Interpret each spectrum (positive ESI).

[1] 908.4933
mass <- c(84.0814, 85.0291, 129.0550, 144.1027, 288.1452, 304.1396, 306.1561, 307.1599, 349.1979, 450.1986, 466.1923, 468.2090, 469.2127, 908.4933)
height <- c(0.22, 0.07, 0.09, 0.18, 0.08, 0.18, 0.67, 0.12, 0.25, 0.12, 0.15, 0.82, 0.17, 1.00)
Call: By mass alone: 144.1027 C7H14NO2+, 129.0550 C6H9O3+, 85.0291 C4H5O2+, 84.0814 C5H10N+. Often a marker: 84.0814 (lysine or pipecolate immonium); isomers are possible. Retention 5.2 min.

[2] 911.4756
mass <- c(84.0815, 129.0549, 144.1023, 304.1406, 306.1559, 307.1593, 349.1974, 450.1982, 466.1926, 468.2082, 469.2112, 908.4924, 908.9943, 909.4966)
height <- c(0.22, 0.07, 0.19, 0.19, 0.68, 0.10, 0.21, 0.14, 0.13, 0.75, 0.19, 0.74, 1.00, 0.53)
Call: By mass alone: 144.1023 C7H14NO2+, 129.0549 C6H9O3+, 84.0815 C5H10N+. Often a marker: 84.0815 (lysine or pipecolate immonium); isomers are possible. Retention 5.2 min.

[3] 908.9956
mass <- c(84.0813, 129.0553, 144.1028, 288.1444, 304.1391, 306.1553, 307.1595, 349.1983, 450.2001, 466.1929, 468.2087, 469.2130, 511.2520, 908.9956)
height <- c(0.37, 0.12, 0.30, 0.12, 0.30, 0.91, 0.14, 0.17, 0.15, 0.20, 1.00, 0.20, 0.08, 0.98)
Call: By mass alone: 144.1028 C7H14NO2+, 129.0553 C6H9O3+, 84.0813 C5H10N+. Often a marker: 84.0813 (lysine or pipecolate immonium); isomers are possible. Retention 5.2 min.

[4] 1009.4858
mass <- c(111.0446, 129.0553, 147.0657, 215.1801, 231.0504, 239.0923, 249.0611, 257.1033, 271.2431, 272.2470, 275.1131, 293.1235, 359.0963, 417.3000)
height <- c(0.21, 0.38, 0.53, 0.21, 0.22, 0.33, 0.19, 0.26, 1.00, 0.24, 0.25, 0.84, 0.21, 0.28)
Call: [M+H]+ of C47H76O23; probably Nicotianoside IV, C=CC(C)(CCC=C(C)CCC=C(C)CCC=C(C)COC1OC(CO)C(OC2OC(C)C(O)C(O)C2O)C(O)C1O)OC1OC(COC(=O)CC(=O)O)C(OC2OC(C)C(O)C(O)C2O)C(O)C1O or a near isomer. Estimated probability 0.89. Retention 5.3 min.
Fragment ions: 111.0446: C6H7O2+; 129.0553: C6H9O3+; 147.0657: C6H11O4+; 215.1801: C16H23+; 231.0504: C9H11O7+; 239.0923: C12H15O5+; 249.0611: C9H13O8+; 257.1033: C12H17O6+; 271.2431: C20H31+; 275.1131: C12H19O7+; 293.1235: C12H21O8+; 417.3000: C26H41O4+
Possible structures for C47H76O23 [M+H]+ (probability): Nicotianoside IV, C=CC(C)(CCC=C(C)CCC=C(C)CCC=C(C)COC1OC(CO)C(OC2OC(C)C(O)C(O)C2O)C(O)C1O)OC1OC(COC(=O)CC(=O)O)C(OC2OC(C)C(O)C(O)C2O)C(O)C1O 33%; C=CC(C)(CCC=C(C)CCC=C(C)CCC=C(C)COC1OC(COC(=O)CC(=O)O)C(OC2OC(C)C(O)C(O)C2O)C(O)C1O)OC1OC(CO)C(OC2OC(C)C(O)C(O)C2O)C(O)C1O 12%; something else 55%

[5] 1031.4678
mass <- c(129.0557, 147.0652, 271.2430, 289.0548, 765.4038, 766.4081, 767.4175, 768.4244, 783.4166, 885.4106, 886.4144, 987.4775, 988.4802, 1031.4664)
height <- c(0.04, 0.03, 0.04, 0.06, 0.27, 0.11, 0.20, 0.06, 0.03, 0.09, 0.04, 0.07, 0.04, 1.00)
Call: [M+Na]+ of C47H76O23; probably Nicotianoside IV, C=CC(C)(CCC=C(C)CCC=C(C)CCC=C(C)COC1OC(CO)C(OC2OC(C)C(O)C(O)C2O)C(O)C1O)OC1OC(COC(=O)CC(=O)O)C(OC2OC(C)C(O)C(O)C2O)C(O)C1O or a near isomer. This ion alone may not settle the call. Estimated probability 0.83. Retention 5.3 min.
Fragment ions: 129.0557: C6H9O3+; 147.0652: C6H11O4+; 271.2430: C20H31+; 289.0548: C9H14NaO9+; 765.4038: C38H62NaO14+; 767.4175: C38H64NaO14+; 885.4106: C41H66NaO19+; 987.4775: C46H76NaO21+ (loss of CO2); 1031.4664: C47H76NaO23+ (precursor)

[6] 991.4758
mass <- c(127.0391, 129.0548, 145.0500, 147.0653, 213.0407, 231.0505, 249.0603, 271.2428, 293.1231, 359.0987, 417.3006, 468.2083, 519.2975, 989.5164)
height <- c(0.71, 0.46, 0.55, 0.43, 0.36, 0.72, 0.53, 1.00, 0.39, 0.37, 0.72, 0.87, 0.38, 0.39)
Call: C47H75O22+; most likely C47H74O22 as [M+H]+. No structure assigned. Likely class: Prenol lipids. Estimated probability 0.81. Retention 5.3 min.
Fragment ions: 127.0391: C6H7O3+; 129.0548: C6H9O3+; 145.0500: C6H9O4+; 147.0653: C6H11O4+; 213.0407: C9H9O6+; 231.0505: C9H11O7+; 249.0603: C9H13O8+; 271.2428: C20H31+; 293.1231: C12H21O8+; 359.0987: C15H19O10+; 417.3006: C26H41O4+; 468.2083: C34H28O2+•; 519.2975: C29H43O8+

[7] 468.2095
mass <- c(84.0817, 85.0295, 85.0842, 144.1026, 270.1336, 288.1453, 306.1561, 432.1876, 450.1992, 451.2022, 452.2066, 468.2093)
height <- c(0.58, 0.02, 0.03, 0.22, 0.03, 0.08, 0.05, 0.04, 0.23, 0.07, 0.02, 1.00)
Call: Tentative composition C19H34NO12+. Estimated probability 0.60. Retention 5.3 min.
Fragment ions: 84.0817: C5H10N+; 144.1026: C7H14NO2+; 270.1336: C13H20NO5+; 288.1453: C13H22NO6+; 306.1561: C13H24NO7+; 432.1876: C19H30NO10+ (loss of 2 H2O); 450.1992: C19H32NO11+ (loss of H2O); 468.2093: C19H34NO12+ (precursor)

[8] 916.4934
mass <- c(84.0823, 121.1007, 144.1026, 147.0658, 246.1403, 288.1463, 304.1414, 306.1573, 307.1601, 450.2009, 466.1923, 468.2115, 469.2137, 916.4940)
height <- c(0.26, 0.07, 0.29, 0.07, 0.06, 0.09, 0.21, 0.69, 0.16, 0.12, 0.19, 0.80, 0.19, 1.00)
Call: By mass alone: 147.0658 C6H11O4+, 144.1026 C7H14NO2+. Retention 5.3 min.

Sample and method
Source given for the study: Homo sapiens
Acquired on: maXis
Study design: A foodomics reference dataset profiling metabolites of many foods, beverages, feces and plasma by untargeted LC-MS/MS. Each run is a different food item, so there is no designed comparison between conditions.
Material: green.pepper
Extract: ethanol
Method: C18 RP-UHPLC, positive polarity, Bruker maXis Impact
Study: CIAO C18-LC-MS/MS Positive Polarity
